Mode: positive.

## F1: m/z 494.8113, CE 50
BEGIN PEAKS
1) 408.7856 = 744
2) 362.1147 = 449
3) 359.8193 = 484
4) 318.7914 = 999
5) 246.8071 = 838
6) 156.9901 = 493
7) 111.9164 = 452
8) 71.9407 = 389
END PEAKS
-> Likely inorganic or metal-containing ion. Estimated probability 0.65. RT 0.6 min.

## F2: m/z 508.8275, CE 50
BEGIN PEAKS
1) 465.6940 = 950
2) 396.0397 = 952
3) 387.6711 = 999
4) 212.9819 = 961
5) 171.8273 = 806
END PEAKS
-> Likely inorganic or metal-containing ion. Estimated probability 0.65. RT 0.6 min.

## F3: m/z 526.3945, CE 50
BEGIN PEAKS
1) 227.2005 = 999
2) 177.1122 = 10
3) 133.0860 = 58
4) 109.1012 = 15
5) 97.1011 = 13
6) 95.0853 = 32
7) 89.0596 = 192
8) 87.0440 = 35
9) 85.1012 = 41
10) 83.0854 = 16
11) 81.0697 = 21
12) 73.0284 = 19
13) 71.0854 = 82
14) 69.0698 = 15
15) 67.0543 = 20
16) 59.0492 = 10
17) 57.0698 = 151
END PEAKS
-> Likely CCCCCCCCCCCC(=O)OCCOCCOCCOCCOCCOCCOCCO or a close isomer (C26H52O9, [M+NH4]+). Likely class: Fatty Acyls. Estimated probability 0.74. RT 0.7 min.
Assigned peaks: 227.2005: C14H27O2+; 133.0860: C6H13O3+; 89.0596: C4H9O2+; 85.1012: C6H13+; 71.0854: C5H11+; 57.0698: C4H9+
Possible structures for C26H52O9 [M+NH4]+ (probability): CCCCCCCCCCCC(=O)OCCOCCOCCOCCOCCOCCOCCO, p=74%; something else, p=26%

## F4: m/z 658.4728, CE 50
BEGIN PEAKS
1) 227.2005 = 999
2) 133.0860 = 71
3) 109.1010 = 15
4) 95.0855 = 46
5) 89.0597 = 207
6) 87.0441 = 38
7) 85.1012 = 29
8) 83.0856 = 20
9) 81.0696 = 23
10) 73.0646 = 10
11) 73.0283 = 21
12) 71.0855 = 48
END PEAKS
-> Likely CCCCCCCCCCCC(=O)OCCOCCOCCOCCOCCOCCOCCOCCOCCOCCO or a close isomer (C32H64O12, [M+NH4]+). Likely class: Fatty Acyls. Estimated probability 0.74. RT 0.7 min.
Assigned peaks: 227.2005: C14H27O2+; 133.0860: C6H13O3+; 95.0855: C7H11+; 89.0597: C4H9O2+; 71.0855: C5H11+
Possible structures for C32H64O12 [M+NH4]+ (probability): CCCCCCCCCCCC(=O)OCCOCCOCCOCCOCCOCCOCCOCCOCCOCCO, p=74%; something else, p=26%

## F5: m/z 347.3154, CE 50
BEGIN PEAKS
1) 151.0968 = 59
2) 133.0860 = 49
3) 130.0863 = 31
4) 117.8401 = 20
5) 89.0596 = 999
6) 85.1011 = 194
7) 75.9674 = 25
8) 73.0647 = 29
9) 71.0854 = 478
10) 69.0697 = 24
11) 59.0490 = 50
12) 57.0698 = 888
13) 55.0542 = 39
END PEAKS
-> [M+H]+ of C20H42O4; a weak lead is 2-[2-(2-tetradecoxyethoxy)ethoxy]ethanol, CCCCCCCCCCCCCCOCCOCCOCCO or something close to it. Likely class: Organooxygen compounds. Estimated probability 0.70. RT 0.7 min.
Assigned peaks: 151.0968: C6H15O4+; 85.1011: C6H13+; 71.0854: C5H11+; 59.0490: C3H7O+; 57.0698: C4H9+
Possible structures for C20H42O4 [M+H]+ (probability): 2-[2-(2-tetradecoxyethoxy)ethoxy]ethanol, CCCCCCCCCCCCCCOCCOCCOCCO, p=70%; something else, p=30%

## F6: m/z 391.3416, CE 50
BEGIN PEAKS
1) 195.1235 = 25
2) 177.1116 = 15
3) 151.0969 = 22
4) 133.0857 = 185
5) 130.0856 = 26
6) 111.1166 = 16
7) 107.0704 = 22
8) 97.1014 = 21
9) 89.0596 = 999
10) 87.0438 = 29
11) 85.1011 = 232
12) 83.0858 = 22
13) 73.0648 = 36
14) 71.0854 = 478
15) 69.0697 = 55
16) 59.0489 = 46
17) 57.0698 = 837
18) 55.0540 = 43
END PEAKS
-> [M+H]+ of C22H46O5; a weak lead is 2-[2-[2-(2-tetradecoxyethoxy)ethoxy]ethoxy]ethanol, CCCCCCCCCCCCCCOCCOCCOCCOCCO or something close to it. Likely class: Organooxygen compounds. Estimated probability 0.65. RT 0.7 min.
Assigned peaks: 85.1011: C6H13+; 71.0854: C5H11+; 69.0697: C5H9+; 59.0489: C3H7O+; 57.0698: C4H9+; 55.0540: C4H7+
Possible structures for C22H46O5 [M+H]+ (probability): 2-[2-[2-(2-tetradecoxyethoxy)ethoxy]ethoxy]ethanol, CCCCCCCCCCCCCCOCCOCCOCCOCCO, p=65%; something else, p=35%

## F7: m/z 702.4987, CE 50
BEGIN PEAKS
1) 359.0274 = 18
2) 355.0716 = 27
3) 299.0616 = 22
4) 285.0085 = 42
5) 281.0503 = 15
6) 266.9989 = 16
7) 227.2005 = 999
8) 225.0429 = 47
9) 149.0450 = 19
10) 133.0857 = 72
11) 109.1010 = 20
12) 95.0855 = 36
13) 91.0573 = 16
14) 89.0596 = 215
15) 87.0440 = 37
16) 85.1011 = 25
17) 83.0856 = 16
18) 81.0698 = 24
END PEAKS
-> Likely CCCCCCCCCCCC(=O)OCCOCCOCCOCCOCCOCCOCCOCCOCCOCCOCCO or a close isomer (C34H68O13, [M+NH4]+). Likely class: Fatty Acyls. Estimated probability 0.73. RT 0.7 min.
Assigned peaks: 227.2005: C14H27O2+; 133.0857: C6H13O3+; 89.0596: C4H9O2+
Possible structures for C34H68O13 [M+NH4]+ (probability): CCCCCCCCCCCC(=O)OCCOCCOCCOCCOCCOCCOCCOCCOCCOCCOCCO, p=73%; something else, p=27%

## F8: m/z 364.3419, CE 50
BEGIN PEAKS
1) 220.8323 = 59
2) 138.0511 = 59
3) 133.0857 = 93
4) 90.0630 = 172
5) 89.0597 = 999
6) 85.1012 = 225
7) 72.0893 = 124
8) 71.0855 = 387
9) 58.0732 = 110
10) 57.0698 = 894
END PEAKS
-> [M+NH4]+ of C20H42O4; a weak lead is 2-[2-(2-tetradecoxyethoxy)ethoxy]ethanol, CCCCCCCCCCCCCCOCCOCCOCCO or something close to it. Likely class: Organooxygen compounds. Estimated probability 0.53. RT 0.7 min.
Assigned peaks: 85.1012: C6H13+; 71.0855: C5H11+; 57.0698: C4H9+
Possible structures for C20H42O4 [M+NH4]+ (probability): 2-[2-(2-tetradecoxyethoxy)ethoxy]ethanol, CCCCCCCCCCCCCCOCCOCCOCCO, p=53%; something else, p=47%

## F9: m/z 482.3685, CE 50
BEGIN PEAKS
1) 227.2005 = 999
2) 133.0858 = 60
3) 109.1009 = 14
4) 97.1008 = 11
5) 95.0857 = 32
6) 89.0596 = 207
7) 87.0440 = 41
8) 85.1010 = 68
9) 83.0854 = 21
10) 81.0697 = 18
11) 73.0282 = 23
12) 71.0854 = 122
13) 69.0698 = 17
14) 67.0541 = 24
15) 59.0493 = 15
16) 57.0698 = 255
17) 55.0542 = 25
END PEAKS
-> [M+NH4]+ of C24H48O8; a weak lead is CCCCCCCCCCCC(=O)OCCOCCOCCOCCOCCOCCO or something close to it. Likely class: Fatty Acyls. Estimated probability 0.51. RT 0.7 min.
Assigned peaks: 227.2005: C14H27O2+; 133.0858: C6H13O3+; 89.0596: C4H9O2+; 87.0440: C4H7O2+; 85.1010: C6H13+; 71.0854: C5H11+; 57.0698: C4H9+
Possible structures for C24H48O8 [M+NH4]+ (probability): CCCCCCCCCCCC(=O)OCCOCCOCCOCCOCCOCCO, p=51%; something else, p=49%

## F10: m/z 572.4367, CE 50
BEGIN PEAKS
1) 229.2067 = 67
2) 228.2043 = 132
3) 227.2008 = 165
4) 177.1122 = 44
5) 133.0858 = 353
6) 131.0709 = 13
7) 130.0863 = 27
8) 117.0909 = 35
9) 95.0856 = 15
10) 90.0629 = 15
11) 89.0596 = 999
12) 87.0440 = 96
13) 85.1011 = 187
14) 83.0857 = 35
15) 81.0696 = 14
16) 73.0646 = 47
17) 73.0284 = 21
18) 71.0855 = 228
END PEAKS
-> [M+NH4]+ of C28H58O10; a weak lead is CCCCCCCCCCOCCOCCOCCOCCOCCOCCOCCOCCOCCO or something close to it. Likely class: Organooxygen compounds. Estimated probability 0.51. RT 0.7 min.
Assigned peaks: 227.2008: C14H27O2+; 177.1122: C8H17O4+; 133.0858: C6H13O3+; 89.0596: C4H9O2+; 87.0440: C4H7O2+; 85.1011: C6H13+; 73.0646: C4H9O+; 71.0855: C5H11+
Possible structures for C28H58O10 [M+NH4]+ (probability): CCCCCCCCCCOCCOCCOCCOCCOCCOCCOCCOCCOCCO, p=51%; CC(C)CCCCCCCOCCOCCOCCOCCOCCOCCOCCOCCOCCO, p=4%; something else, p=45%

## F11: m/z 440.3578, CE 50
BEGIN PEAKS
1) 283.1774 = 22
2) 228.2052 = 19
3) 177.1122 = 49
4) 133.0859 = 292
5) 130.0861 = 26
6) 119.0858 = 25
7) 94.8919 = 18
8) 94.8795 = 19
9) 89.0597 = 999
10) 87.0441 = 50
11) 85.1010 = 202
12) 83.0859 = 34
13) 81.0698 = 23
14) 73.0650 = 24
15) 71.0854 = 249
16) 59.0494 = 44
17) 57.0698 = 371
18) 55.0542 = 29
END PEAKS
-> [M+NH4]+ of C22H46O7; a weak lead is CCCCCCCCCCOCCOCCOCCOCCOCCOCCO or something close to it. Likely class: Organooxygen compounds. Estimated probability 0.62. RT 0.7 min.
Assigned peaks: 177.1122: C8H17O4+; 133.0859: C6H13O3+; 89.0597: C4H9O2+; 87.0441: C4H7O2+; 85.1010: C6H13+; 71.0854: C5H11+; 59.0494: C3H7O+; 57.0698: C4H9+
Possible structures for C22H46O7 [M+NH4]+ (probability): CCCCCCCCCCOCCOCCOCCOCCOCCOCCO, p=62%; CC(C)CCCCCCCOCCOCCOCCOCCOCCOCCO, p=6%; something else, p=32%

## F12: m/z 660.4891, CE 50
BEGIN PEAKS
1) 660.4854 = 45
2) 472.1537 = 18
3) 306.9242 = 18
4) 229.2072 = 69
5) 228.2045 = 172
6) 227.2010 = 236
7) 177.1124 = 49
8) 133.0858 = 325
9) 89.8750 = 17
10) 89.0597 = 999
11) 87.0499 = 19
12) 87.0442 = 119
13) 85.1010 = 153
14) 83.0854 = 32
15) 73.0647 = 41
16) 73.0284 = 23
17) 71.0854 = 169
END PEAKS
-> [M+NH4]+ of C32H66O12; a weak lead is CCCCCCCCCCOCCOCCOCCOCCOCCOCCOCCOCCOCCOCCOCCO or something close to it. Likely class: Organooxygen compounds. Estimated probability 0.58. RT 0.7 min.
Assigned peaks: 660.4854: C32H70NO12+ (precursor); 227.2010: C14H27O2+; 177.1124: C8H17O4+; 133.0858: C6H13O3+; 89.0597: C4H9O2+; 87.0442: C4H7O2+; 85.1010: C6H13+; 73.0647: C4H9O+; 71.0854: C5H11+
Possible structures for C32H66O12 [M+NH4]+ (probability): CCCCCCCCCCOCCOCCOCCOCCOCCOCCOCCOCCOCCOCCOCCO, p=58%; something else, p=42%

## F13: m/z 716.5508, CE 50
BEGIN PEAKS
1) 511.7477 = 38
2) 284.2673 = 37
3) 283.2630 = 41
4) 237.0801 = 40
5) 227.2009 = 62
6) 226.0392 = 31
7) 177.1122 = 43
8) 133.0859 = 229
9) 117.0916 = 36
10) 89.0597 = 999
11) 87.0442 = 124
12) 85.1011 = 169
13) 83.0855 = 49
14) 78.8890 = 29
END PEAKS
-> [M+NH4]+ of C36H74O12; a weak lead is CCCCCCCCCCCCCCOCCOCCOCCOCCOCCOCCOCCOCCOCCOCCOCCO or something close to it. Likely class: Organooxygen compounds. Estimated probability 0.67. RT 0.7 min.
Assigned peaks: 283.2630: C18H35O2+; 227.2009: C14H27O2+; 177.1122: C8H17O4+; 133.0859: C6H13O3+; 89.0597: C4H9O2+; 87.0442: C4H7O2+; 85.1011: C6H13+; 83.0855: C6H11+
Possible structures for C36H74O12 [M+NH4]+ (probability): CCCCCCCCCCCCCCOCCOCCOCCOCCOCCOCCOCCOCCOCCOCCOCCO, p=67%; something else, p=33%

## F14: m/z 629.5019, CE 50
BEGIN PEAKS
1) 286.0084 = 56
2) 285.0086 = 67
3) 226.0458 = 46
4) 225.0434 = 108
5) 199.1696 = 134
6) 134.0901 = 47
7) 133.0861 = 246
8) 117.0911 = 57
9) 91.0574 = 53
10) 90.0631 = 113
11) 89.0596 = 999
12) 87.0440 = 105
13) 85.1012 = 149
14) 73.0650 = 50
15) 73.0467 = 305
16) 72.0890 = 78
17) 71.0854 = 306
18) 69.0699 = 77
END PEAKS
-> Ion C32H70NO10+, likely [M+NH4]+ of C32H66O10; structure open. Likely class: Organooxygen compounds. The selected precursor is its M+1 isotope peak. Estimated probability 0.83. RT 0.7 min.

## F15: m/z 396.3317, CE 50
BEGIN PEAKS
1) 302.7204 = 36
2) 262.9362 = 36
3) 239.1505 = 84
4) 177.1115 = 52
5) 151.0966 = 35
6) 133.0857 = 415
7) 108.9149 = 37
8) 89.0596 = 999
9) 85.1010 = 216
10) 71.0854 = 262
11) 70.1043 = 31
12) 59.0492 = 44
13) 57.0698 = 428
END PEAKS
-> [M+NH4]+ of C20H42O6; a weak lead is 2-[2-[2-[2-(2-decoxyethoxy)ethoxy]ethoxy]ethoxy]ethanol, CCCCCCCCCCOCCOCCOCCOCCOCCO or something close to it. Likely class: Organooxygen compounds. Estimated probability 0.51. RT 0.7 min.
Assigned peaks: 177.1115: C8H17O4+; 133.0857: C6H13O3+; 89.0596: C4H9O2+; 85.1010: C6H13+; 71.0854: C5H11+; 59.0492: C3H7O+; 57.0698: C4H9+
Possible structures for C20H42O6 [M+NH4]+ (probability): 2-[2-[2-[2-(2-decoxyethoxy)ethoxy]ethoxy]ethoxy]ethanol, CCCCCCCCCCOCCOCCOCCOCCOCCO, p=51%; CCCCC(C)CCCCOCCOCCOCCOCCOCCO, p=6%; CCCCCCC(C)CCOCCOCCOCCOCCOCCO, p=5%; CC(C)CCCCCCCOCCOCCOCCOCCOCCO, p=4%; CCCCCC(C)CCCOCCOCCOCCOCCOCCO, p=4%; something else, p=30%

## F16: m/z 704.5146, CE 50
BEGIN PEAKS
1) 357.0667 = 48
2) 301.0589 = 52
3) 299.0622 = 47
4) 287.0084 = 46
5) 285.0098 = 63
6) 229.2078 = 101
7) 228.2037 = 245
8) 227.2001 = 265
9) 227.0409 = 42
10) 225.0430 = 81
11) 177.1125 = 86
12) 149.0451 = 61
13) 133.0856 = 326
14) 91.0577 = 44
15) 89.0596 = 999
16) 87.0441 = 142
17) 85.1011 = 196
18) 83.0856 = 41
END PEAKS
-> Best ion formula, uncertain: C34H74NO13+. Estimated probability 0.58. RT 0.7 min.
Assigned peaks: 227.2001: C14H27O2+; 177.1125: C8H17O4+; 149.0451: C5H9O5+; 133.0856: C6H13O3+; 89.0596: C4H9O2+; 87.0441: C4H7O2+; 85.1011: C6H13+; 83.0856: C6H11+

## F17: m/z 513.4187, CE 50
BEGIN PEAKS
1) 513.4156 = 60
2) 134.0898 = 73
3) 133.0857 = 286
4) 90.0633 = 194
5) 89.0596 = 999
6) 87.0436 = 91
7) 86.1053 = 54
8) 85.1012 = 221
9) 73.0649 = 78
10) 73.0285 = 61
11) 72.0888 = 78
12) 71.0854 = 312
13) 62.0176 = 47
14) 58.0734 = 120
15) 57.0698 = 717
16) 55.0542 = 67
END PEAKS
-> Ion C26H58NO8+, likely [M+NH4]+ of C26H54O8; structure open. Likely class: Organooxygen compounds. The selected precursor is its M+1 isotope peak. Estimated probability 0.90. RT 0.7 min.

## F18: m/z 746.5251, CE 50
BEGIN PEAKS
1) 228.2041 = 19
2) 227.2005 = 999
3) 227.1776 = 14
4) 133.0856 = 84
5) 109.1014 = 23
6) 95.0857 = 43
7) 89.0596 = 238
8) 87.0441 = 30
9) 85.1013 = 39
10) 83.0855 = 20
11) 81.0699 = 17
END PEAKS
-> [M+NH4]+ of C36H72O14; a weak lead is CCCCCCCCCCCC(=O)OCCOCCOCCOCCOCCOCCOCCOCCOCCOCCOCCOCCO or something close to it. Likely class: Fatty Acyls. Estimated probability 0.70. RT 0.7 min.
Assigned peaks: 227.2005: C14H27O2+; 133.0856: C6H13O3+; 95.0857: C7H11+; 89.0596: C4H9O2+
Possible structures for C36H72O14 [M+NH4]+ (probability): CCCCCCCCCCCC(=O)OCCOCCOCCOCCOCCOCCOCCOCCOCCOCCOCCOCCO, p=70%; something else, p=30%

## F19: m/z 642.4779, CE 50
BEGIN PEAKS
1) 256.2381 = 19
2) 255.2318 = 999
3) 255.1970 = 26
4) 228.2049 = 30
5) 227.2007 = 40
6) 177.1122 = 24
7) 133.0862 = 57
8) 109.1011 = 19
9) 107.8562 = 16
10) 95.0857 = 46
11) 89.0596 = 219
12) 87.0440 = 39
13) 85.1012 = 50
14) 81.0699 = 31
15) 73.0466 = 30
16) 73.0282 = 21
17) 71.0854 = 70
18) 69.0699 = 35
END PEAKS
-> Likely CCCCCCCCCCCCCC(=O)OCCOCCOCCOCCOCCOCCOCCOCCOCCO or a close isomer (C32H64O11, [M+NH4]+). Likely class: Fatty Acyls. Estimated probability 0.70. RT 0.7 min.
Assigned peaks: 255.2318: C16H31O2+; 227.2007: C14H27O2+; 133.0862: C6H13O3+; 95.0857: C7H11+; 89.0596: C4H9O2+; 85.1012: C6H13+; 71.0854: C5H11+
Possible structures for C32H64O11 [M+NH4]+ (probability): CCCCCCCCCCCCCC(=O)OCCOCCOCCOCCOCCOCCOCCOCCOCCO, p=70%; something else, p=30%

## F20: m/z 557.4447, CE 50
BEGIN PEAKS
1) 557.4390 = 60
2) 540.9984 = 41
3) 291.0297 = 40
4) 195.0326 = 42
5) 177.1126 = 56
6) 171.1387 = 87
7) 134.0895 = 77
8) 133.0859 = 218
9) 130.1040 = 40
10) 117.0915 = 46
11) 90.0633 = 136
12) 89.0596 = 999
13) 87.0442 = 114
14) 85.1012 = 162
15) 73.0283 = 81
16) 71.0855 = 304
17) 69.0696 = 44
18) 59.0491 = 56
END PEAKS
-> [M+NH4]+ of C28H58O9; a weak lead is Octaethylene glycol monododecyl ether, CCCCCCCCCCCCOCCOCCOCCOCCOCCOCCOCCOCCO or something close to it. Likely class: Organooxygen compounds. The selected precursor is its M+1 isotope peak. Estimated probability 0.56. RT 0.7 min.

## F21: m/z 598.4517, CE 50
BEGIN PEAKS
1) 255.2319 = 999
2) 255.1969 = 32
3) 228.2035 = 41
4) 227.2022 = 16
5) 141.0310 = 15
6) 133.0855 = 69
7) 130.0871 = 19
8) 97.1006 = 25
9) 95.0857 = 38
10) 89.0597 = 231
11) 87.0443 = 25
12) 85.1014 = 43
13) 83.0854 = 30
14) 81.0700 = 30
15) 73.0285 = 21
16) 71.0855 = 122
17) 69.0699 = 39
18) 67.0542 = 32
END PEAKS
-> Likely CCCCCCCCCCCCCC(=O)OCCOCCOCCOCCOCCOCCOCCOCCO or a close isomer (C30H60O10, [M+NH4]+). Likely class: Fatty Acyls. Estimated probability 0.73. RT 0.7 min.
Assigned peaks: 255.2319: C16H31O2+; 133.0855: C6H13O3+; 89.0597: C4H9O2+; 85.1014: C6H13+; 71.0855: C5H11+
Possible structures for C30H60O10 [M+NH4]+ (probability): CCCCCCCCCCCCCC(=O)OCCOCCOCCOCCOCCOCCOCCOCCO, p=73%; something else, p=27%

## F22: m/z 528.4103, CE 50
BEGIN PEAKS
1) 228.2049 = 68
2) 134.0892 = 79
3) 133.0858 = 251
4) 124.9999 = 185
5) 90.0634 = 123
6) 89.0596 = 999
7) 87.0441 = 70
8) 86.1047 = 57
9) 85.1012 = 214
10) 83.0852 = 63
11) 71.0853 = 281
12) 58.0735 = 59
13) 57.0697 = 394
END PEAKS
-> [M+NH4]+ of C26H54O9; a weak lead is CCCCCCCCCCOCCOCCOCCOCCOCCOCCOCCOCCO or something close to it. Likely class: Organooxygen compounds. Estimated probability 0.68. RT 0.8 min.
Assigned peaks: 133.0858: C6H13O3+; 89.0596: C4H9O2+; 87.0441: C4H7O2+; 85.1012: C6H13+; 83.0852: C6H11+; 71.0853: C5H11+; 57.0697: C4H9+
Possible structures for C26H54O9 [M+NH4]+ (probability): CCCCCCCCCCOCCOCCOCCOCCOCCOCCOCCOCCO, p=68%; something else, p=32%

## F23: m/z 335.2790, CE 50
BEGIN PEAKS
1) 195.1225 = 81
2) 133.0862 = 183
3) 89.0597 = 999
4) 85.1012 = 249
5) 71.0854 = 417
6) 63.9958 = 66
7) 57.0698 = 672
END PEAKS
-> [M+H]+ of C18H38O5; a weak lead is 2-[2-[2-(2-decoxyethoxy)ethoxy]ethoxy]ethanol, CCCCCCCCCCOCCOCCOCCOCCO or something close to it. Likely class: Organooxygen compounds. Estimated probability 0.69. RT 0.8 min.
Assigned peaks: 195.1225: C8H19O5+; 85.1012: C6H13+; 71.0854: C5H11+; 57.0698: C4H9+
Possible structures for C18H38O5 [M+H]+ (probability): 2-[2-[2-(2-decoxyethoxy)ethoxy]ethoxy]ethanol, CCCCCCCCCCOCCOCCOCCOCCO, p=69%; something else, p=31%

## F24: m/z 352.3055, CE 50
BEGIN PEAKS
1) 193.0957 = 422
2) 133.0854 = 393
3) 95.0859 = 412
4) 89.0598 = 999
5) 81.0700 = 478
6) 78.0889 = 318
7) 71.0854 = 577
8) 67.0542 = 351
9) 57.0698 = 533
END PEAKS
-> Ion C18H42NO5+, likely [M+NH4]+ of C18H38O5; structure open. Likely class: Organooxygen compounds. Estimated probability 0.83. RT 0.8 min.
Assigned peaks: 95.0859: C7H11+; 81.0700: C6H9+; 71.0854: C5H11+; 67.0542: C5H7+; 57.0698: C4H9+
Possible structures for C18H38O5 [M+NH4]+ (probability): 2-[2-[2-(2-decoxyethoxy)ethoxy]ethoxy]ethanol, CCCCCCCCCCOCCOCCOCCOCCO, p=17%; something else, p=83%

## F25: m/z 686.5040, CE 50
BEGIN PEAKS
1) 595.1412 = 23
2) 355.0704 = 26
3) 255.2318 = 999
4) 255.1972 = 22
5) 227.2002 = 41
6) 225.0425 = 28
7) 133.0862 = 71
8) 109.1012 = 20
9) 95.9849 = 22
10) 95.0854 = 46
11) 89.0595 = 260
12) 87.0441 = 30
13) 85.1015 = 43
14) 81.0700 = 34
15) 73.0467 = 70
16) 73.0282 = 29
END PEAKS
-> [M+NH4]+ of C34H68O12; a weak lead is CCCCCCCCCCCCCC(=O)OCCOCCOCCOCCOCCOCCOCCOCCOCCOCCO or something close to it. Likely class: Fatty Acyls. Estimated probability 0.60. RT 0.8 min.
Assigned peaks: 255.2318: C16H31O2+; 227.2002: C14H27O2+; 133.0862: C6H13O3+; 95.0854: C7H11+; 89.0595: C4H9O2+; 85.1015: C6H13+
Possible structures for C34H68O12 [M+NH4]+ (probability): CCCCCCCCCCCCCC(=O)OCCOCCOCCOCCOCCOCCOCCOCCOCCOCCO, p=60%; something else, p=40%

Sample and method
Source: Escherichia coli
Acquired on: Thermo Orbitrap Exploris 240
Dose: 4x MIC
Time: 2 h
Strain: clinical isolate
Material: culture supernatant
Study: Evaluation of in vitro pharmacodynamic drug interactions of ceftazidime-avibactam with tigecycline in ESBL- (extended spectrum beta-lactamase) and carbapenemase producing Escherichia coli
